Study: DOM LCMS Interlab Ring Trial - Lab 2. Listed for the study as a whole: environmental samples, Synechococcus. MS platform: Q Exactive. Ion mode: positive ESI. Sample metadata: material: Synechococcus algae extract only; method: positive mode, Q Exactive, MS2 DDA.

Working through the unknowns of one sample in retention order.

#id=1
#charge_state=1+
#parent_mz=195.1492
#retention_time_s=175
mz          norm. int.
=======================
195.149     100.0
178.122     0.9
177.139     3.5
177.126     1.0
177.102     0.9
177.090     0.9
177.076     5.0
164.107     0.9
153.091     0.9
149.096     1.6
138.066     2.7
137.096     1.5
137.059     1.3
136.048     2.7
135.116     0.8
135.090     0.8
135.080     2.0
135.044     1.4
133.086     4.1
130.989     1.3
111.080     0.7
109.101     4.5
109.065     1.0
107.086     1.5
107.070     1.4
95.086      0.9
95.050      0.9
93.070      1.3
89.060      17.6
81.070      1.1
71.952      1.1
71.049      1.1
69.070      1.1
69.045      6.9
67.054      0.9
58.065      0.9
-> Tentative composition C11H19N2O+.

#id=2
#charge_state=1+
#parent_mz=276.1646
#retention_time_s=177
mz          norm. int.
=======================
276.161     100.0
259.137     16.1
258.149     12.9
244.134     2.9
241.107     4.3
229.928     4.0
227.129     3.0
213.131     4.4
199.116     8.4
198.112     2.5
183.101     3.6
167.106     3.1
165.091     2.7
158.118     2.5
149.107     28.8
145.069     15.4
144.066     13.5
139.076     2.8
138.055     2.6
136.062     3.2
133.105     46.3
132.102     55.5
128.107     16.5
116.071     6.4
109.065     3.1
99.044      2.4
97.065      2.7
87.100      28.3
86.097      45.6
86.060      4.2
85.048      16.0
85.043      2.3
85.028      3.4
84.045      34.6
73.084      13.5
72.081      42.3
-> Mass differences fit NH3 to 259.137. Low-mass fragments fit 144.066 C6H10NO3+, 132.102 C6H14NO2+, 128.107 C7H14NO+, 116.071 C5H10NO2+, 86.097 C5H12N+, 86.060 C4H8NO+, 85.028 C4H5O2+, 84.045 C4H6NO+, 72.081 C4H10N+. Often a marker: 86.097 (leucine or isoleucine immonium), 84.045 (glutamate or glutamine fragment); isomers are possible.

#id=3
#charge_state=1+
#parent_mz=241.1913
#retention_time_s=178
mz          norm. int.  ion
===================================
241.191     100.0       C13H25N2O2+ (precursor)
223.181     35.4        C13H23N2O+ (H2O lost)
223.146     23.6
223.094     7.2
210.150     2.4         C12H20NO2+ (CH5N lost)
209.127     3.4
205.170     6.2         C13H21N2+ (2 H2O lost)
205.136     7.6
200.201     2.4
195.150     7.3         C11H19N2O+ (C2H6O lost)
183.101     6.6
181.085     4.0
180.138     2.6         C11H18NO+ (C2H7NO lost)
167.118     2.4         C9H15N2O+ (C4H10O lost)
165.139     6.4         C10H17N2+ (C3H8O2 lost)
163.112     3.3         C11H15O+ (C2H10N2O lost)
159.117     3.0         C12H15+ (CH10N2O2 lost)
156.065     3.1
153.065     2.4
151.123     18.5        C9H15N2+ (C4H10O2 lost)
139.075     3.5         C8H11O2+ (C5H14N2 lost)
135.081     2.4
135.055     2.4
130.087     4.4         C6H12NO2+ (C7H13N lost)
124.076     7.7         C7H10NO+ (C6H15NO lost)
123.080     7.7
121.101     9.8
121.065     2.5         C8H9O+ (C5H16N2O lost)
119.085     3.5         C9H11+ (C4H14N2O2 lost)
113.060     2.5         C6H9O2+ (C7H16N2 lost)
101.060     3.6         C5H9O2+ (C8H16N2 lost)
95.086      2.9         C7H11+ (C6H14N2O2 lost)
93.070      3.1         C7H9+ (C6H16N2O2 lost)
81.070      3.4         C6H9+ (C7H16N2O2 lost)
72.081      4.1         C4H10N+ (C9H15NO2 lost)
70.065      6.2         C4H8N+ (C9H17NO2 lost)
-> Tentative composition C13H25N2O2+. (p = 0.80)
